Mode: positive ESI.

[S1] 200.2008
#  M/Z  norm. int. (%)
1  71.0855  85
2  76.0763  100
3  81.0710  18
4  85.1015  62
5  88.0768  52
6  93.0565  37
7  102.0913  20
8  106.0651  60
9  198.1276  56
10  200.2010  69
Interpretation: Fragments: 76.0763 C3H10NO+, 71.0855 C5H11+. Likely formula C12H25NO ([M+H]+, ion C12H26NO+). Confidence 0.71. Retention 10.5 min.
Candidates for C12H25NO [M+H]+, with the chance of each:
Dodecanamide, CCCCCCCCCCCC(N)=O, p=0.46
none of these, p=0.54

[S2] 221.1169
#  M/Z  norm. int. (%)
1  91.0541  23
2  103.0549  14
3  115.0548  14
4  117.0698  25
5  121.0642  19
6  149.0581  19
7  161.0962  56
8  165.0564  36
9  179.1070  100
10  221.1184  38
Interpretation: Mass differences fit C2H2O to 179.1070, C2H4O2 to 161.0962. Fragments: 179.1070 C11H15O2+, 161.0962 C11H13O+, 117.0698 C9H9+, 91.0541 C7H7+. Likely formula C13H16O3 ([M+H]+, ion C13H17O3+). Confidence 0.82. Retention 11.1 min.

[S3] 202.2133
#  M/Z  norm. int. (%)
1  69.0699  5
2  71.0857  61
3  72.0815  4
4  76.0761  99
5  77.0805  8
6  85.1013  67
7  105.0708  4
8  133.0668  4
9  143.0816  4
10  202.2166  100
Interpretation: Fragments: 85.1013 C6H13+, 76.0761 C3H10NO+. Likely formula C12H27NO ([M+H]+, ion C12H28NO+). Confidence 0.85. Retention 11.5 min.

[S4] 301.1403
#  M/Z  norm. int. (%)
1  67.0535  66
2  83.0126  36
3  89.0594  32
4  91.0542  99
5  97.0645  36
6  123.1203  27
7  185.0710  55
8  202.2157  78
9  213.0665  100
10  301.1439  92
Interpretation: Low-mass fragments fit 91.0542 C7H7+, 83.0126 C4H3O2+, 67.0535 C5H7+. No formula scored well. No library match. Retention 11.6 min.

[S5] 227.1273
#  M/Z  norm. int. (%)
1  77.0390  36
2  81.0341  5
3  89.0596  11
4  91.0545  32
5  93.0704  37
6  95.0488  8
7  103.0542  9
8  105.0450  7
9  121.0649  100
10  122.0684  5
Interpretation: Assigned ions: 121.0649 C8H9O+, 93.0704 C7H9+, 77.0390 C6H5+. [M+H]+ of C12H18O4; best candidate, uncertain: 2-[2-(2-phenoxyethoxy)ethoxy]ethanol, OCCOCCOCCOc1ccccc1. Likely class: Phenol ethers. Confidence 0.54. Retention 12.2 min.
Candidates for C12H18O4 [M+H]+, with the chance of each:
2-[2-(2-phenoxyethoxy)ethoxy]ethanol, OCCOCCOCCOc1ccccc1, p=0.54
none of these, p=0.46

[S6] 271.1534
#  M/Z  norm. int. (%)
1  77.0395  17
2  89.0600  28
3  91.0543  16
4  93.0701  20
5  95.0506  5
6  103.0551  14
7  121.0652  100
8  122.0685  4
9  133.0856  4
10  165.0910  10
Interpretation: Fragment formulas: 121.0652 C8H9O+, 93.0701 C7H9+, 89.0600 C4H9O2+. [M+H]+ of C14H22O5, probably 2-[2-[2-(2-phenoxyethoxy)ethoxy]ethoxy]ethanol, OCCOCCOCCOCCOc1ccccc1. Likely class: Phenol ethers. Confidence 0.75. Retention 12.2 min.
Candidates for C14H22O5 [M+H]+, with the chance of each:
2-[2-[2-(2-phenoxyethoxy)ethoxy]ethoxy]ethanol, OCCOCCOCCOCCOc1ccccc1, p=0.75
none of these, p=0.25

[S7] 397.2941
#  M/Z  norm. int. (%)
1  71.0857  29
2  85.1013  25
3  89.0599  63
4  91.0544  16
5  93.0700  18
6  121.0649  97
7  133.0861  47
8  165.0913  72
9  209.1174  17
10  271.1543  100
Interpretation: Fragments: 271.1543 C14H23O5+, 165.0913 C10H13O2+, 121.0649 C8H9O+, 93.0700 C7H9+, 85.1013 C6H13+, 71.0857 C5H11+. [M+H]+ of C23H40O5; a weak lead is nonoxynol 4, CCCCCCCCCc1ccc(OCCOCCOCCOCCO)cc1 or something close to it. Confidence 0.51. Retention 12.2 min.
Candidates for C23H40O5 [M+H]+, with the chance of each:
CCCCCCC(C)(C)c1ccc(OCCOCCOCCOCCO)cc1, p=0.08
nonoxynol 4, CCCCCCCCCc1ccc(OCCOCCOCCOCCO)cc1, p=0.07
none of these, p=0.85

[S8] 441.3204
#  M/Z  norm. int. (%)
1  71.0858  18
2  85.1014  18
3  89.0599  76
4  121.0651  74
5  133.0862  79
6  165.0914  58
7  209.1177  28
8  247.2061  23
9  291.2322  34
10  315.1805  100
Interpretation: Fragment formulas: 315.1805 C16H27O6+, 291.2322 C19H31O2+, 247.2061 C17H27O+, 209.1177 C12H17O3+, 165.0914 C10H13O2+, 121.0651 C8H9O+. [M+H]+ of C25H44O6; a weak lead is CCCCCCCCCc1ccc(OCCOCCOCCOCCOCCO)cc1 or something close to it. Likely class: Benzene and substituted derivatives. Confidence 0.51. Retention 12.3 min.
Candidates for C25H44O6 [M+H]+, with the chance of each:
CCCCCCC(C)(C)c1ccc(OCCOCCOCCOCCOCCO)cc1, p=0.23
CCCCCCCCCc1ccc(OCCOCCOCCOCCOCCO)cc1, p=0.22
none of these, p=0.55

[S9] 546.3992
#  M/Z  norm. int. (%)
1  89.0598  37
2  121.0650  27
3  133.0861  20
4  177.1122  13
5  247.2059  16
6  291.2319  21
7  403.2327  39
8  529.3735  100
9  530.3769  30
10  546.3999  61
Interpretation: Mass differences fit NH3 to 529.3735. Assigned ions: 529.3735 C29H53O8+, 403.2327 C20H35O8+, 291.2319 C19H31O2+, 247.2059 C17H27O+, 121.0650 C8H9O+. [M+NH4]+ of C29H52O8; a weak lead is CCCCCCCCCc1ccc(OCCOCCOCCOCCOCCOCCOCCO)cc1 or something close to it. Confidence 0.52. Retention 12.3 min.
Candidates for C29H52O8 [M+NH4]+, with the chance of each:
CCCCCCC(C)(C)c1ccc(OCCOCCOCCOCCOCCOCCOCCO)cc1, p=0.21
CCCCCCCCCc1ccc(OCCOCCOCCOCCOCCOCCOCCO)cc1, p=0.12
none of these, p=0.67

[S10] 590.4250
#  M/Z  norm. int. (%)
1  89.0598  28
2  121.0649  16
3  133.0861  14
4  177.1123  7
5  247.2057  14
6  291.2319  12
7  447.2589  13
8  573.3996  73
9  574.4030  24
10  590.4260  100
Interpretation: Mass differences fit NH3 to 573.3996. Peaks explained: 573.3996 C31H57O9+, 247.2057 C17H27O+, 121.0649 C8H9O+. [M+NH4]+ of C31H56O9; a weak lead is CCCCCCCCCc1ccc(OCCOCCOCCOCCOCCOCCOCCOCCO)cc1 or something close to it. Confidence 0.51. Retention 12.3 min.
Candidates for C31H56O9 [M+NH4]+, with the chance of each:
CCCCCCC(C)(C)c1ccc(OCCOCCOCCOCCOCCOCCOCCOCCO)cc1, p=0.19
CCCCCCCCCc1ccc(OCCOCCOCCOCCOCCOCCOCCOCCO)cc1, p=0.18
none of these, p=0.63

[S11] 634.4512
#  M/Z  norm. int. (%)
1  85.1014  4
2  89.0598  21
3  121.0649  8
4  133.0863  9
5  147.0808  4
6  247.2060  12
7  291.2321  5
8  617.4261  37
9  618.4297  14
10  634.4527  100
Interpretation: Mass differences fit NH3 to 617.4261. Assigned ions: 617.4261 C33H61O10+, 89.0598 C4H9O2+. [M+NH4]+ of C33H60O10; best candidate, uncertain: Nonoxynol-9, CCCCCCCCCc1ccc(OCCOCCOCCOCCOCCOCCOCCOCCOCCO)cc1. Confidence 0.52. Retention 12.3 min.
Candidates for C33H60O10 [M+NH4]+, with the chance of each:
Nonoxynol-9, CCCCCCCCCc1ccc(OCCOCCOCCOCCOCCOCCOCCOCCOCCO)cc1, p=0.52
CCC(C)CCC(CC)c1ccc(OCCOCCOCCOCCOCCOCCOCCOCCOCCO)cc1, p=0.07
CCC(C)CC(C)(CC)c1ccc(OCCOCCOCCOCCOCCOCCOCCOCCOCCO)cc1, p=0.06
CCCCCCC(C)(C)c1ccc(OCCOCCOCCOCCOCCOCCOCCOCCOCCO)cc1, p=0.05
none of these, p=0.30

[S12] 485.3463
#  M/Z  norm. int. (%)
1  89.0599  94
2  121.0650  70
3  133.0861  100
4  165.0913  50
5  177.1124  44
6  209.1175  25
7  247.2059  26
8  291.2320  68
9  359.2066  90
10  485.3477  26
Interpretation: Assigned ions: 359.2066 C18H31O7+, 121.0650 C8H9O+. [M+H]+ of C27H48O7; a weak lead is CCCCCCCCCc1ccc(OCCOCCOCCOCCOCCOCCO)cc1 or something close to it. Confidence 0.51. Retention 12.3 min.
Candidates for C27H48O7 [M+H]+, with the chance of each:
CCCCCCCCCc1ccc(OCCOCCOCCOCCOCCOCCO)cc1, p=0.12
CCCCCCC(C)(C)c1ccc(OCCOCCOCCOCCOCCOCCO)cc1, p=0.12
none of these, p=0.76

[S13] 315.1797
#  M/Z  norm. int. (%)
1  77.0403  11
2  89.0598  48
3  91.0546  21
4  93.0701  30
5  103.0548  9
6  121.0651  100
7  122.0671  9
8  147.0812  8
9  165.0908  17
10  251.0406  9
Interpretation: Main product ions: 165.0908 C10H13O2+, 121.0651 C8H9O+, 103.0548 C8H7+, 93.0701 C7H9+, 91.0546 C7H7+, 89.0598 C4H9O2+. Likely formula C16H26O6 ([M+H]+, ion C16H27O6+). Confidence 0.82. Retention 12.4 min.
Candidates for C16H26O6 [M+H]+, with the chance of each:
2-[2-[2-[2-(2-phenoxyethoxy)ethoxy]ethoxy]ethoxy]ethanol, OCCOCCOCCOCCOCCOc1ccccc1, p=0.20
OCCOCCOCCOCCOCC(O)c1ccccc1, p=0.15
none of these, p=0.65

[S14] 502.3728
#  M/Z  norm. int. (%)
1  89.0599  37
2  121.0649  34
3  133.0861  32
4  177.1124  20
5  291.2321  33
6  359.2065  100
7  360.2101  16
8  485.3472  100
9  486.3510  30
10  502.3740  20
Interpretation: Mass differences fit NH3 to 485.3472. Fragment formulas: 485.3472 C27H49O7+, 359.2065 C18H31O7+. [M+NH4]+ of C27H48O7; a weak lead is CCCCCCCCCc1ccc(OCCOCCOCCOCCOCCOCCO)cc1 or something close to it. Confidence 0.51. Retention 12.4 min.
Candidates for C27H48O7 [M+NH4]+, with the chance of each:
CCCCCCC(C)(C)c1ccc(OCCOCCOCCOCCOCCOCCO)cc1, p=0.21
CCCCCCCCCc1ccc(OCCOCCOCCOCCOCCOCCO)cc1, p=0.14
none of these, p=0.65

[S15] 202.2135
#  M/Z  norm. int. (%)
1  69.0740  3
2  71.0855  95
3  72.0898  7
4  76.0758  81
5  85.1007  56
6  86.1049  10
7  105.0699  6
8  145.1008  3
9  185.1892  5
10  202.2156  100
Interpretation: Main product ions: 76.0758 C3H10NO+, 71.0855 C5H11+. Likely formula C12H27NO ([M+H]+, ion C12H28NO+). Confidence 0.88. Retention 13.3 min.

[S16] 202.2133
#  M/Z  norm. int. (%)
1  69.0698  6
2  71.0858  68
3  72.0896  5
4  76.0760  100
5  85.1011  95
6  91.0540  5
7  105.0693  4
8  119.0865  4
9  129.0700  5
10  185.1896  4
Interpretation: Fragments: 85.1011 C6H13+, 76.0760 C3H10NO+, 71.0858 C5H11+. Likely formula C12H27NO ([M+H]+, ion C12H28NO+). Confidence 0.87. Retention 13.9 min.

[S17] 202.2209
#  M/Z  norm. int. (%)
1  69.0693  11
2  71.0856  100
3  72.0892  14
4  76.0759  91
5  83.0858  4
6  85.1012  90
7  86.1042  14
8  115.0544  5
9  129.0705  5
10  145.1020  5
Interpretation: No formula scored well. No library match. Retention 14.4 min.

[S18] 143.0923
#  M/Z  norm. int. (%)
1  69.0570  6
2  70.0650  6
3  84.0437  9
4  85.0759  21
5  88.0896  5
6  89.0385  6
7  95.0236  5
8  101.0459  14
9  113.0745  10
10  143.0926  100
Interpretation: Mass differences fit C3H6 to 101.0459. Assigned ions: 85.0759 C4H9N2+, 84.0437 C4H6NO+, 70.0650 C4H8N+. Ion formula probably C5H11N4O+. Confidence 0.56. Retention 14.6 min.

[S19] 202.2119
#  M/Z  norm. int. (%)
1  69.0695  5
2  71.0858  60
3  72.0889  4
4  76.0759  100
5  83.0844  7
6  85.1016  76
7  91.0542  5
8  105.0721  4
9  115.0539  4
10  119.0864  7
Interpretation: No formula scored well. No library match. Retention 15.0 min.

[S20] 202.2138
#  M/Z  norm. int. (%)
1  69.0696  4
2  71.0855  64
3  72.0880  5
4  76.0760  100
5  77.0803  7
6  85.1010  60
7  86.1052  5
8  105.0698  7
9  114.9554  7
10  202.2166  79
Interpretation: Main product ions: 76.0760 C3H10NO+, 71.0855 C5H11+. Likely formula C12H27NO ([M+H]+, ion C12H28NO+). Confidence 0.87. Retention 15.5 min.

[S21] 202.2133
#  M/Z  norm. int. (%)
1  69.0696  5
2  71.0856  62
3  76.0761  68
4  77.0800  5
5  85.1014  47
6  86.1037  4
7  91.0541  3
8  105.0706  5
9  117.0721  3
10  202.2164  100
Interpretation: Fragments: 76.0761 C3H10NO+, 71.0856 C5H11+. Likely formula C12H27NO ([M+H]+, ion C12H28NO+). Confidence 0.87. Retention 15.8 min.

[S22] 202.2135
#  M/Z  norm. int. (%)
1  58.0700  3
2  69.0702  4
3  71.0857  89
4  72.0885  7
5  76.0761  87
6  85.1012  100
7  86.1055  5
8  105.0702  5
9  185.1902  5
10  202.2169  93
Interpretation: Main product ions: 85.1012 C6H13+, 76.0761 C3H10NO+, 71.0857 C5H11+. Likely formula C12H27NO ([M+H]+, ion C12H28NO+). Confidence 0.87. Retention 16.2 min.

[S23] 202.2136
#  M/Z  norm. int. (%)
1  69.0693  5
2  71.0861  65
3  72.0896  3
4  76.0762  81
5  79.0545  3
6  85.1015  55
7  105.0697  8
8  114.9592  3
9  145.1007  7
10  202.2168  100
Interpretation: Assigned ions: 85.1015 C6H13+, 76.0762 C3H10NO+, 71.0861 C5H11+, 69.0693 C5H9+. Likely formula C12H27NO ([M+H]+, ion C12H28NO+). Confidence 0.86. Retention 16.7 min.

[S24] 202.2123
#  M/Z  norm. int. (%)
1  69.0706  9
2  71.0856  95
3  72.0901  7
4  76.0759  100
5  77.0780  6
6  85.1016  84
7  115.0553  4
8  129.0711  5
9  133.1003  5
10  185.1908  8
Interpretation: No formula scored well. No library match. Retention 17.6 min.

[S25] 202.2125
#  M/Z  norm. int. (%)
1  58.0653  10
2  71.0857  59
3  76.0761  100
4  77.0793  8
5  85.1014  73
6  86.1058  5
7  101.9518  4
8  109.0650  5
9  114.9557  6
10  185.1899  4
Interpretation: No formula scored well. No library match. Retention 18.9 min.

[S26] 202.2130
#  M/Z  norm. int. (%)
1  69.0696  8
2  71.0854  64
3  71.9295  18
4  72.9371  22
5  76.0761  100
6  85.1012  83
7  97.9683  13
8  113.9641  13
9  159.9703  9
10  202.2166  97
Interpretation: No formula scored well. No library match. Retention 19.4 min.

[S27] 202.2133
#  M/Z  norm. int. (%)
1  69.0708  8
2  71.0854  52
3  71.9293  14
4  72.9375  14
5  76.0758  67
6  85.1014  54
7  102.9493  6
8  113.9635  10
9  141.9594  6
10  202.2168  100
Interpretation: No formula scored well. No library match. Retention 20.1 min.

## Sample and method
Organism or sample type: Penicillium chrysogenum
MS platform: impact II
Preparation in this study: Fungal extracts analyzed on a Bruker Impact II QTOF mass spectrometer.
Study design: A set of extracts from Amazonian fungal strains (endophytes, soil and sediment fungi) analyzed by LC-MS on an Impact II instrument. Runs are different species, with no treatment groups.
This injection: material: fungal extract
Study: Set of Amazonian fungal strains part 3
